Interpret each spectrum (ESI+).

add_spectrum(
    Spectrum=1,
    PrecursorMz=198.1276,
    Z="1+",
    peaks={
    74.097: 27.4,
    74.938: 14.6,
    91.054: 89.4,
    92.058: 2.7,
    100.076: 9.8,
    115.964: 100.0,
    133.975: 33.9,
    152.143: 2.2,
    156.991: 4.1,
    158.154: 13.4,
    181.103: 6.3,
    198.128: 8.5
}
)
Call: Composition C14H16N+; not identified further. Much of the strong signal is not assigned to this ion. Eluted at 9.1 min.

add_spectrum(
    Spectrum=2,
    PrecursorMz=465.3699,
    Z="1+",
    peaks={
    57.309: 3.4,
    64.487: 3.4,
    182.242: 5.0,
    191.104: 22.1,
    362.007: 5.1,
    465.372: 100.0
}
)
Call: Tentative composition C30H50NaO2+. A better scan would help confirm this. Confidence 0.79. Eluted at 9.1 min.
Fragment ions: 191.104 C10H16NaO2+ | 465.372 precursor

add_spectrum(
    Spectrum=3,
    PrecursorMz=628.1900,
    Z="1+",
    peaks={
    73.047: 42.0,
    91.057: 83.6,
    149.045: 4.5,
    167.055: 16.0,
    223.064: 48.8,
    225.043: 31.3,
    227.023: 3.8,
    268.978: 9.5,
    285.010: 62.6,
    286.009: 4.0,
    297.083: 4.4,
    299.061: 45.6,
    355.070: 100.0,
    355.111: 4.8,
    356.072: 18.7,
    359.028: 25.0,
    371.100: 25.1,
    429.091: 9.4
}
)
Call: Reads as siloxane background ion. Confidence 0.95. Eluted at 8.8 min.

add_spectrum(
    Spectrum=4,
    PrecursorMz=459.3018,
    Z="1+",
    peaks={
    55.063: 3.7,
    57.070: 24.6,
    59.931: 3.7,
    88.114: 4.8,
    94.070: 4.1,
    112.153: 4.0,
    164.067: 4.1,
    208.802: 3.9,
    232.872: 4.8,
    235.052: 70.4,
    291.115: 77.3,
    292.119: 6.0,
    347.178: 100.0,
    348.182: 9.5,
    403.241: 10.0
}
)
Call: Ion C28H44O3P+, likely [M+H]+ of C28H43O3P; structure open. Class: Benzene and substituted derivatives. Confidence 0.90. Eluted at 9.1 min.
Fragment ions: 57.070 C4H9+ | 235.052 C12H12O3P+ | 291.115 C16H20O3P+ | 347.178 C20H28O3P+ | 403.241 C24H36O3P+
Structure candidates for C28H43O3P [M+H]+, most likely first: bis(2,4-ditert-butylphenyl) hydrogen phosphite, CC(C)(C)c1ccc(OP(O)Oc2ccc(C(C)(C)C)cc2C(C)(C)C)c(C(C)(C)C)c1: 0.49 | bis(3,5-ditert-butylphenyl) hydrogen phosphite, CC(C)(C)c1cc(OP(O)Oc2cc(C(C)(C)C)cc(C(C)(C)C)c2)cc(C(C)(C)C)c1: 0.03 | bis(3,4-ditert-butylphenyl) hydrogen phosphite, CC(C)(C)c1ccc(OP(O)Oc2ccc(C(C)(C)C)c(C(C)(C)C)c2)cc1C(C)(C)C: 0.03 | not listed: 0.45

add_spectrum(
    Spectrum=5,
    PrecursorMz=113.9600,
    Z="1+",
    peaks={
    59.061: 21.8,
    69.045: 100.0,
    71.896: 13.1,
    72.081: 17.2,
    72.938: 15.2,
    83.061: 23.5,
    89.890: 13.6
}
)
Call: Reads as inorganic or metal-containing ion. A better scan would help confirm this. Confidence 0.74. Eluted at 9.1 min.

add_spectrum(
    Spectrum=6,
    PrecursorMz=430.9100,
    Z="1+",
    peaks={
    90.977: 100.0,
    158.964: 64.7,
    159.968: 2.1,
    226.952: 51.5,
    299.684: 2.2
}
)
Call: Reads as inorganic or metal-containing ion. Confidence 0.80. Eluted at 8.6 min.

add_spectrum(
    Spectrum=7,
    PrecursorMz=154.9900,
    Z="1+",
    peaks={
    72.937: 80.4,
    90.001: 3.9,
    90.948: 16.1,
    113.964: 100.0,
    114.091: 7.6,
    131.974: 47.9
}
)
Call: Reads as inorganic or metal-containing ion. Confidence 0.80. Eluted at 9.0 min.

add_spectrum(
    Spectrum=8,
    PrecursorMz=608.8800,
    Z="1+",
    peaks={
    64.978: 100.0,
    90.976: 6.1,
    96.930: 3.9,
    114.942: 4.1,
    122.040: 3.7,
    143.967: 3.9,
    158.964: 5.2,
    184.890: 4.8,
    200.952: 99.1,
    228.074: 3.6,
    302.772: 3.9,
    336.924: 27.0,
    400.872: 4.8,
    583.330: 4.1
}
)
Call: Reads as inorganic or metal-containing ion. Confidence 0.80. Eluted at 8.9 min.

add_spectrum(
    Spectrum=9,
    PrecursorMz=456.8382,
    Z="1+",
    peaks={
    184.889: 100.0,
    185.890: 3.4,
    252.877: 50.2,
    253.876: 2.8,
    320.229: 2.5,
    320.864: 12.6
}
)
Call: Reads as inorganic or metal-containing ion. Confidence 0.80. Eluted at 9.0 min.

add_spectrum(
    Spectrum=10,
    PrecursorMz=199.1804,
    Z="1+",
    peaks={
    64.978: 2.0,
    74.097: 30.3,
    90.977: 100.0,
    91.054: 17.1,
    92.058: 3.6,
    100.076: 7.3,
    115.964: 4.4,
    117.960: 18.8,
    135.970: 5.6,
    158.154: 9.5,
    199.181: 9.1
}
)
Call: Tentative composition C11H23N2O+. Much of the strong signal is not assigned to this ion. Eluted at 9.1 min.

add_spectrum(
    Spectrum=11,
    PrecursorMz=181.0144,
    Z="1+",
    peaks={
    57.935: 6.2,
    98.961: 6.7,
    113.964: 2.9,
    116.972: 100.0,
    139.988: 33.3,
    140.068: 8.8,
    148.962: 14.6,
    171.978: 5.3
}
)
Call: Reads as inorganic or metal-containing ion. Confidence 0.80. Eluted at 8.8 min.

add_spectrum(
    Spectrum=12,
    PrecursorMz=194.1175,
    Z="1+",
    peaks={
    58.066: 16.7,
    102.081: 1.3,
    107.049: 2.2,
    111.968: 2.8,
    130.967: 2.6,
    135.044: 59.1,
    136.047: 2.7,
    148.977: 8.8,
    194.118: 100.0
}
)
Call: Tentatively (4-carboxyphenyl)methyl-trimethylazanium, C[N+](C)(C)Cc1ccc(C(=O)O)cc1 or a related isomer (C11H16NO2, [M]+). Confidence 0.52. Eluted at 9.1 min.
Fragment ions: 58.066 C3H8N+ | 135.044 C8H7O2+ | 194.118 precursor
Structure candidates for C11H16NO2 [M]+, most likely first: (4-carboxyphenyl)methyl-trimethylazanium, C[N+](C)(C)Cc1ccc(C(=O)O)cc1: 0.35 | (3-carboxyphenyl)methyl-trimethylazanium, C[N+](C)(C)Cc1cccc(C(=O)O)c1: 0.06 | not listed: 0.59

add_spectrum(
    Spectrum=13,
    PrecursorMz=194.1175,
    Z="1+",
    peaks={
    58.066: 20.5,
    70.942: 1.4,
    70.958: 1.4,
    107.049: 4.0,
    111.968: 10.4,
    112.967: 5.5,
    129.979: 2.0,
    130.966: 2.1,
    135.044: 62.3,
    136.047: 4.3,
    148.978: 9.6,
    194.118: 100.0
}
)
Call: Ion C11H16NO2+, likely [M]+ of C11H16NO2; structure open. Confidence 0.74. Eluted at 8.6 min.
Fragment ions: 58.066 C3H8N+ | 107.049 C7H7O+ | 135.044 C8H7O2+ | 194.118 precursor
Structure candidates for C11H16NO2 [M]+, most likely first: (4-carboxyphenyl)methyl-trimethylazanium, C[N+](C)(C)Cc1ccc(C(=O)O)cc1: 0.53 | not listed: 0.47

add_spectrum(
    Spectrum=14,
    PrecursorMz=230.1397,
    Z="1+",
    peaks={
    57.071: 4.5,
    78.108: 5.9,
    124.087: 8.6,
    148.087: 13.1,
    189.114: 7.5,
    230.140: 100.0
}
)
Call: Composition C12H16N5+; not identified further. A better scan would help confirm this. Confidence 0.90. Eluted at 8.8 min.
Fragment ions: 57.071 C4H9+ | 124.087 C6H10N3+ | 148.087 C8H10N3+ | 189.114 C10H13N4+ | 230.140 precursor

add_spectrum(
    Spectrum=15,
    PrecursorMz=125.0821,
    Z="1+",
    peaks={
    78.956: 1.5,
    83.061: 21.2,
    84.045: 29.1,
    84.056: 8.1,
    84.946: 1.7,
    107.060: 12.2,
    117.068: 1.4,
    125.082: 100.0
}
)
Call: Tentative composition C5H9N4+. Eluted at 8.9 min.

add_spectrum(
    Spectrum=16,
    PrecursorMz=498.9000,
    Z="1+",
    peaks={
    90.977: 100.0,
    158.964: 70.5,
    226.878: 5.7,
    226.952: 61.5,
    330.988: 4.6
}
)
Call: Reads as salt cluster ion (C7H3O10F6Na6+). Confidence 0.96. Eluted at 9.1 min.

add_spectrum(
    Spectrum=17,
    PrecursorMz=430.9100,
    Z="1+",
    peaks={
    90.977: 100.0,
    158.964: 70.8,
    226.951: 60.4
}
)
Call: Reads as inorganic or metal-containing ion. Confidence 0.80. Eluted at 9.1 min.

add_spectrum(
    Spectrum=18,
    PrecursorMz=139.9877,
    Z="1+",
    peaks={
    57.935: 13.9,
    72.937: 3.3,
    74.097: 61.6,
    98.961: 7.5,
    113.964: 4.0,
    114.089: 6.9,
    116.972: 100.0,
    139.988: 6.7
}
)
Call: Reads as inorganic or metal-containing ion. A better scan would help confirm this. Confidence 0.78. Eluted at 8.9 min.

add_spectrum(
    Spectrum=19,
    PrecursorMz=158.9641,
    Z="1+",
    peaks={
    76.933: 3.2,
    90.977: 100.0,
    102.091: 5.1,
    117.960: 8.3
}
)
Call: Reads as inorganic or metal-containing ion. Confidence 0.80. Eluted at 8.8 min.

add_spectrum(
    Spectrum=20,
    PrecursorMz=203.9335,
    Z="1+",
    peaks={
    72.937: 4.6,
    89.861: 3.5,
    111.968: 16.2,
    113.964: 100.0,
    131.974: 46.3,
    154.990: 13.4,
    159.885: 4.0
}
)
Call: Reads as inorganic or metal-containing ion. Confidence 0.80. Eluted at 8.9 min.

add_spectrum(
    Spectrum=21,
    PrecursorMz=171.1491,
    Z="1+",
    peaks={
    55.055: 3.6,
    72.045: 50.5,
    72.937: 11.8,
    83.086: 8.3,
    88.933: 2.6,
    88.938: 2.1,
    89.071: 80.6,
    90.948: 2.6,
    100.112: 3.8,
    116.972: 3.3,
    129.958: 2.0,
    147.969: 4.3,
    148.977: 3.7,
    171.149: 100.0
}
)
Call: Tentatively 3-Cyclohexyl-1,1-dimethylurea, CN(C)C(=O)NC1CCCCC1 (C9H18N2O, [M+H]+). Confidence 0.59. Eluted at 8.9 min.
Fragment ions: 55.055 C4H7+ | 72.045 C3H6NO+ | 83.086 C6H11+ | 89.071 C3H9N2O+ | 100.112 C6H14N+ | 171.149 precursor
Structure candidates for C9H18N2O [M+H]+, most likely first: 3-Cyclohexyl-1,1-dimethylurea, CN(C)C(=O)NC1CCCCC1: 0.59 | not listed: 0.41

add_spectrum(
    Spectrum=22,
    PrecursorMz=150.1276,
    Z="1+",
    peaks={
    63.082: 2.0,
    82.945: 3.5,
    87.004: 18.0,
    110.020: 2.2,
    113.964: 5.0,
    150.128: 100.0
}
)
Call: Tentative composition C10H16N+. Eluted at 8.7 min.

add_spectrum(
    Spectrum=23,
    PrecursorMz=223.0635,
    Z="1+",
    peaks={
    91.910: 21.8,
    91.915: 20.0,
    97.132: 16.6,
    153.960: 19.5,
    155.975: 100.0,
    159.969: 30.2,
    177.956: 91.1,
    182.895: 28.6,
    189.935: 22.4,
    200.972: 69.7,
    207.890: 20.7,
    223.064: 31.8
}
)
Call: Reads as inorganic or metal-containing ion. Confidence 0.80. Eluted at 8.8 min.

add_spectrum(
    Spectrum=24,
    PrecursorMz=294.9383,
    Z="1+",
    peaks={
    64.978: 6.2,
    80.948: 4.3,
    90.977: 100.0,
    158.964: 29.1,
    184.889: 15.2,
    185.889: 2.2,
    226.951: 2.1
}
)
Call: Reads as inorganic or metal-containing ion. Confidence 0.80. Eluted at 8.9 min.

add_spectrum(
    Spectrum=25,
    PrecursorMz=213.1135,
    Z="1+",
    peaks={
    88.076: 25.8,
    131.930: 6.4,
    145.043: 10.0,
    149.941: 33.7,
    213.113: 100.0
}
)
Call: Tentative composition C12H13N4+. This ion alone may not settle the call. Eluted at 8.8 min.

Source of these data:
Organism: Rattus norvegicus
Mass spectrometer: Q Exactive
Preparation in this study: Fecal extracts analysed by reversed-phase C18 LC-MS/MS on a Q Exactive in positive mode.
Material: feces
Treatment: control diet
Setting: normal light-dark cycle
Study: ONR Primary - Rat - fecal
Accession: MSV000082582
